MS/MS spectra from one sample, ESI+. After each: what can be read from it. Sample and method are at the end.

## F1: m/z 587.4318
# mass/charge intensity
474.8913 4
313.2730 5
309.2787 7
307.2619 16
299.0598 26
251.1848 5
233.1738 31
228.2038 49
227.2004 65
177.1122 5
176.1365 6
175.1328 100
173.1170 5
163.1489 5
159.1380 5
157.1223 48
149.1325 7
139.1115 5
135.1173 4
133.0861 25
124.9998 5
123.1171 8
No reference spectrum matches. Formula: undetermined. Small ions: 149.1325 C11H17+, 123.1171 C9H15+. It comes off at 35.6 min.

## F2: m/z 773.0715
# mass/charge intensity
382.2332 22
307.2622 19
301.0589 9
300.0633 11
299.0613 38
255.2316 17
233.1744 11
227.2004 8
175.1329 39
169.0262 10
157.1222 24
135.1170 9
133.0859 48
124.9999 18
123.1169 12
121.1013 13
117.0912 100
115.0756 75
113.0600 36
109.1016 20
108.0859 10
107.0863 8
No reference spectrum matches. Formula: undetermined. Small ions: 135.1170 C10H15+, 123.1169 C9H15+, 121.1013 C9H13+, 117.0912 C6H13O2+, 115.0756 C6H11O2+, 113.0600 C6H9O2+, 109.1016 C8H13+, 107.0863 C8H11+. It comes off at 35.6 min.

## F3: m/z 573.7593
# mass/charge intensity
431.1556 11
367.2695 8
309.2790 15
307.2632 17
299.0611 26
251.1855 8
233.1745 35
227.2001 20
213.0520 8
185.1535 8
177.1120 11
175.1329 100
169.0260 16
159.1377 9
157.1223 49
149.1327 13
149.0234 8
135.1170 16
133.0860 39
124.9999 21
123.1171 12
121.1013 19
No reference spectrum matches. Formula: undetermined. Small ions: 149.1327 C11H17+, 135.1170 C10H15+, 123.1171 C9H15+, 121.1013 C9H13+. It comes off at 35.6 min.

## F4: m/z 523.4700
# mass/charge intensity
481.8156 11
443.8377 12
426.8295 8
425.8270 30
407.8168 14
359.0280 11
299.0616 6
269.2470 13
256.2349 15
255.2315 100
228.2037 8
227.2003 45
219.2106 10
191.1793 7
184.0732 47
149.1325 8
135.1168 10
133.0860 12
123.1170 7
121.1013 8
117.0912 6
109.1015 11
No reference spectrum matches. Formula: undetermined. Small ions: 149.1325 C11H17+, 135.1168 C10H15+, 123.1170 C9H15+, 121.1013 C9H13+, 117.0912 C6H13O2+, 109.1015 C8H13+. It comes off at 35.6 min.

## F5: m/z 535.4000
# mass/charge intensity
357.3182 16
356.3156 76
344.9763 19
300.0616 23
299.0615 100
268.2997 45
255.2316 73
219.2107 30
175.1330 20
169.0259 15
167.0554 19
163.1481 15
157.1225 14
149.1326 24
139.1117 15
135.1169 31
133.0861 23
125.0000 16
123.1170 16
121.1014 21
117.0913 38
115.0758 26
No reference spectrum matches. Formula: undetermined. Small ions: 163.1481 C12H19+, 149.1326 C11H17+, 135.1169 C10H15+, 123.1170 C9H15+, 121.1014 C9H13+, 117.0913 C6H13O2+, 115.0758 C6H11O2+. It comes off at 35.6 min.

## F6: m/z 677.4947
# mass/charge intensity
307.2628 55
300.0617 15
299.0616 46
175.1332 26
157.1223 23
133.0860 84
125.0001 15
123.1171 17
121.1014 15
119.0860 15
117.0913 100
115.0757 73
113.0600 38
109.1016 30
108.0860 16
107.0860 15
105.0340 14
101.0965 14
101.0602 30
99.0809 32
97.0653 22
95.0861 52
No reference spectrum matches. Formula: undetermined. Small ions: 123.1171 C9H15+, 121.1014 C9H13+, 119.0860 C9H11+, 117.0913 C6H13O2+, 115.0757 C6H11O2+, 113.0600 C6H9O2+, 109.1016 C8H13+, 107.0860 C8H11+, 101.0965 C6H13O+, 101.0602 C5H9O2+, 99.0809 C6H11O+, 97.0653 C6H9O+, 95.0861 C7H11+. It comes off at 35.6 min.

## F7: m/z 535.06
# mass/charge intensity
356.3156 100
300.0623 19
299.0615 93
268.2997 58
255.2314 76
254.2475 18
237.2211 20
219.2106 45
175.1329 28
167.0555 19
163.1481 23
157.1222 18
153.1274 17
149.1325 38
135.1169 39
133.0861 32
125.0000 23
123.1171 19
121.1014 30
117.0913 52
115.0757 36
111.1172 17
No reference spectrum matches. Formula: undetermined. Small ions: 149.1325 C11H17+, 135.1169 C10H15+, 123.1171 C9H15+, 121.1014 C9H13+, 117.0913 C6H13O2+, 115.0757 C6H11O2+, 111.1172 C8H15+. It comes off at 35.6 min.

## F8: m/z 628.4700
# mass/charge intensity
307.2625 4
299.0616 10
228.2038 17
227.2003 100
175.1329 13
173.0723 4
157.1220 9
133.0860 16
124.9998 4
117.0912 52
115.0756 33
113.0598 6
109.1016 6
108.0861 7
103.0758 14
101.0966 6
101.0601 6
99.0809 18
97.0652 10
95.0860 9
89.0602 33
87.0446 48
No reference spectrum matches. Formula: undetermined. Small ions: 117.0912 C6H13O2+, 115.0756 C6H11O2+, 109.1016 C8H13+, 103.0758 C5H11O2+, 101.0966 C6H13O+, 101.0601 C5H9O2+, 99.0809 C6H11O+, 97.0652 C6H9O+, 95.0860 C7H11+, 89.0602 C4H9O2+, 87.0446 C4H7O2+. Commonly read as 89.0602 (polyethylene glycol unit), though other structures fit. It comes off at 35.6 min.

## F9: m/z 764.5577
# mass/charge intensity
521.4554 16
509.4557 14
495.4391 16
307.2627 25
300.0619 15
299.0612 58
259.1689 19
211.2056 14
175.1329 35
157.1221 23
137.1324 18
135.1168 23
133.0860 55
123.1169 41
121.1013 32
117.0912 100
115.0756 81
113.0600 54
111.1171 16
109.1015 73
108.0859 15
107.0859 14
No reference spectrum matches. Formula: undetermined. Small ions: 137.1324 C10H17+, 135.1168 C10H15+, 123.1169 C9H15+, 121.1013 C9H13+, 115.0756 C6H11O2+, 113.0600 C6H9O2+, 111.1171 C8H15+, 109.1015 C8H13+, 107.0859 C8H11+. It comes off at 35.6 min.

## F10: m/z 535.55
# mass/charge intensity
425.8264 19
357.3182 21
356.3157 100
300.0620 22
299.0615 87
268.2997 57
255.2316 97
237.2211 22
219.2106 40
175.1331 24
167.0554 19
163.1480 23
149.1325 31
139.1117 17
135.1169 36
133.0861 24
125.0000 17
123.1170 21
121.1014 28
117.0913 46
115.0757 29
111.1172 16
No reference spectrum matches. Formula: undetermined. Small ions: 149.1325 C11H17+, 135.1169 C10H15+, 123.1170 C9H15+, 121.1014 C9H13+, 117.0913 C6H13O2+, 115.0757 C6H11O2+, 111.1172 C8H15+. It comes off at 35.7 min.

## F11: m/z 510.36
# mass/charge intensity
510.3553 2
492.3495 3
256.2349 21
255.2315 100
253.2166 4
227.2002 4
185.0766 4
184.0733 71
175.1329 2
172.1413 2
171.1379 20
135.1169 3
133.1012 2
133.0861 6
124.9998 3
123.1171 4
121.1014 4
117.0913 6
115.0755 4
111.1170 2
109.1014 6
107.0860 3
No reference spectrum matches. Formula: undetermined. Small ions: 117.0913 C6H13O2+, 109.1014 C8H13+. It comes off at 35.6 min.

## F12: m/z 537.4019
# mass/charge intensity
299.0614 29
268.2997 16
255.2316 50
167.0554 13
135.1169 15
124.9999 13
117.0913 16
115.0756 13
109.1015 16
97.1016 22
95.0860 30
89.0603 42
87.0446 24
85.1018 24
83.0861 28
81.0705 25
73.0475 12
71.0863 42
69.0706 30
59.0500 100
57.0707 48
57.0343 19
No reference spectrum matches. Formula: undetermined. Small ions: 135.1169 C10H15+, 117.0913 C6H13O2+, 115.0756 C6H11O2+, 109.1015 C8H13+, 97.1016 C7H13+, 95.0860 C7H11+, 89.0603 C4H9O2+, 87.0446 C4H7O2+, 85.1018 C6H13+, 83.0861 C6H11+, 81.0705 C6H9+, 71.0863 C5H11+, 69.0706 C5H9+, 59.0500 C3H7O+, 57.0707 C4H9+, 57.0343 C3H5O+. Commonly read as 89.0603 (polyethylene glycol unit), though other structures fit. It comes off at 35.5 min.

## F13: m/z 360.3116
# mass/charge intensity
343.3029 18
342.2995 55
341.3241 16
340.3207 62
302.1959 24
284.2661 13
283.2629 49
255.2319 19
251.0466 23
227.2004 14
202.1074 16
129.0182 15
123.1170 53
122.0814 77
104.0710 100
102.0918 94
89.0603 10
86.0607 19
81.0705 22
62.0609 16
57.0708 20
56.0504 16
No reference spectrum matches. Formula: undetermined. Small ions: 123.1170 C9H15+, 122.0814 C4H12NO3+, 104.0710 C4H10NO2+, 102.0918 C5H12NO+, 89.0603 C4H9O2+, 86.0607 C4H8NO+, 81.0705 C6H9+, 62.0609 C2H8NO+, 57.0708 C4H9+, 56.0504 C3H6N+. It comes off at 35.6 min.

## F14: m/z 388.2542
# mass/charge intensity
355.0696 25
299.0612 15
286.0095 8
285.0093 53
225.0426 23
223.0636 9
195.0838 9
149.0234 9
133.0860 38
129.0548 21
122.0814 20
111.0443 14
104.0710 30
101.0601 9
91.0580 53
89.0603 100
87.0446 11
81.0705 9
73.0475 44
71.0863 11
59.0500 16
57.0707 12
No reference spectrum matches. Formula: undetermined. Small ions: 122.0814 C4H12NO3+, 111.0443 C6H7O2+, 104.0710 C4H10NO2+, 101.0601 C5H9O2+, 89.0603 C4H9O2+, 87.0446 C4H7O2+, 81.0705 C6H9+, 71.0863 C5H11+, 59.0500 C3H7O+, 57.0707 C4H9+. Commonly read as 89.0603 (polyethylene glycol unit), though other structures fit. It comes off at 35.6 min.

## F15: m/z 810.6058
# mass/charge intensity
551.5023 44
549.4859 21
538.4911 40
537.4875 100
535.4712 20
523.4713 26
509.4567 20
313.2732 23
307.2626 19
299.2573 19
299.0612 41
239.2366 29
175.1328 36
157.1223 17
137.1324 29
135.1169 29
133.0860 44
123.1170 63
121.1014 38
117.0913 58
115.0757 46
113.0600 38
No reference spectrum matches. Formula: undetermined. Small ions: 137.1324 C10H17+, 135.1169 C10H15+, 123.1170 C9H15+, 121.1014 C9H13+, 117.0913 C6H13O2+, 115.0757 C6H11O2+, 113.0600 C6H9O2+. It comes off at 35.6 min.

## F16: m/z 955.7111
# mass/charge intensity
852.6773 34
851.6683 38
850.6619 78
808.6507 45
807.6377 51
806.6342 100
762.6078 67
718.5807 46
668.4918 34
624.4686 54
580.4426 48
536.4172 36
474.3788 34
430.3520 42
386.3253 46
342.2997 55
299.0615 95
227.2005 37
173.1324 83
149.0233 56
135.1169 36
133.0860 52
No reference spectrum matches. Formula: undetermined. Small ions: 135.1169 C10H15+. It comes off at 35.6 min.

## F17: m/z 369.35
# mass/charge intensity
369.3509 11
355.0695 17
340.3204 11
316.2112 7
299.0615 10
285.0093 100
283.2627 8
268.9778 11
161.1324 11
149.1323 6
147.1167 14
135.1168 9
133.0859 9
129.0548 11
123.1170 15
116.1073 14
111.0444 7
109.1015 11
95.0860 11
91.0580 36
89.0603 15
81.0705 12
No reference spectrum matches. Formula: undetermined. Small ions: 135.1168 C10H15+, 123.1170 C9H15+, 116.1073 C6H14NO+, 111.0444 C6H7O2+, 109.1015 C8H13+, 95.0860 C7H11+, 89.0603 C4H9O2+, 81.0705 C6H9+. It comes off at 35.7 min.

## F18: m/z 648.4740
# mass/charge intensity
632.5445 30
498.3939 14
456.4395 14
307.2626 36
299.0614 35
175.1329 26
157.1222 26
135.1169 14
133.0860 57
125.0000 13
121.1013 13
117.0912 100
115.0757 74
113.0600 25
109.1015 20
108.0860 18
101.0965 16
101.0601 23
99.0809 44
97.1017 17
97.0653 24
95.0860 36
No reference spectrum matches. Formula: undetermined. Small ions: 135.1169 C10H15+, 121.1013 C9H13+, 117.0912 C6H13O2+, 115.0757 C6H11O2+, 113.0600 C6H9O2+, 109.1015 C8H13+, 101.0965 C6H13O+, 101.0601 C5H9O2+, 99.0809 C6H11O+, 97.1017 C7H13+, 97.0653 C6H9O+, 95.0860 C7H11+. It comes off at 35.6 min.

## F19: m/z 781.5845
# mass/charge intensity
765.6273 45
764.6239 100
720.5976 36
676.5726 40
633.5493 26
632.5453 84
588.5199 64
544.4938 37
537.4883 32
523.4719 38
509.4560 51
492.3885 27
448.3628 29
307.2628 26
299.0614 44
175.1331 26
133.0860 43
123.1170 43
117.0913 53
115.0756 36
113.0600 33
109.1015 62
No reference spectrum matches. Formula: undetermined. Small ions: 123.1170 C9H15+, 117.0913 C6H13O2+, 115.0756 C6H11O2+, 113.0600 C6H9O2+, 109.1015 C8H13+. It comes off at 35.6 min.

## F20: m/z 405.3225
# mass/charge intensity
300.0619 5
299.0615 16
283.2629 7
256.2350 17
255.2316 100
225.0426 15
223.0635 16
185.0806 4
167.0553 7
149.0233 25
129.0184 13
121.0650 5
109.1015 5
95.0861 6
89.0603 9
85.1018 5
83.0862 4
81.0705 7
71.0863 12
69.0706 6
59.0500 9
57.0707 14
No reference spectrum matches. Formula: undetermined. Small ions: 95.0861 C7H11+, 89.0603 C4H9O2+, 81.0705 C6H9+, 71.0863 C5H11+, 69.0706 C5H9+, 59.0500 C3H7O+, 57.0707 C4H9+. It comes off at 35.7 min.

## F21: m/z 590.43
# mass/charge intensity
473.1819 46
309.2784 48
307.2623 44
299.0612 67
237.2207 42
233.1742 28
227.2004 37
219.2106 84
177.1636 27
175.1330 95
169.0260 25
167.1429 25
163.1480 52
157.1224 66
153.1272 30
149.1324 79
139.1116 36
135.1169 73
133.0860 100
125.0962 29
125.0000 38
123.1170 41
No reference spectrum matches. Formula: undetermined. Small ions: 135.1169 C10H15+, 123.1170 C9H15+. It comes off at 35.5 min.

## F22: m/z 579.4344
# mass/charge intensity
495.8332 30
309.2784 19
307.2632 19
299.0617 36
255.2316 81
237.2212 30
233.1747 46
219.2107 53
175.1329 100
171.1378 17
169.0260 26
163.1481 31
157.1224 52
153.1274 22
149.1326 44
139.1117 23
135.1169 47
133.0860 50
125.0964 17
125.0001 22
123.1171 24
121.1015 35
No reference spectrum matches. Formula: undetermined. Small ions: 163.1481 C12H19+, 149.1326 C11H17+, 135.1169 C10H15+, 123.1171 C9H15+, 121.1015 C9H13+. It comes off at 35.6 min.

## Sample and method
Source: Theonella swinhoei
Mass spectrometer: Q Exactive
Preparation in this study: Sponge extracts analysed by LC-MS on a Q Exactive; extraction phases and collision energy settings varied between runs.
Project: Theonella swinhoei (white chemotype)
